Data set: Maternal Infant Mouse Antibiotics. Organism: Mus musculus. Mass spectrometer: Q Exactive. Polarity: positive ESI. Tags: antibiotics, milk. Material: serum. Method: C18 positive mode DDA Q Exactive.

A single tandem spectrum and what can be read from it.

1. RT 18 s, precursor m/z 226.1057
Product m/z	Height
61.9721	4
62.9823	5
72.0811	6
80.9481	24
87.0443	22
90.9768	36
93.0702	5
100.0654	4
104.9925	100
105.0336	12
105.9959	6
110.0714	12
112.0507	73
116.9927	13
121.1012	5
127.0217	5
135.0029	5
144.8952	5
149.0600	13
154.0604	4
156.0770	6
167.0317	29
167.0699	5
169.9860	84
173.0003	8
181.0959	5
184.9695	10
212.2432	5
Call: Ion formula C9H17NNaO4+; adduct and structure open. This ion alone may not settle the call. Much of the strong signal is not assigned to this ion.
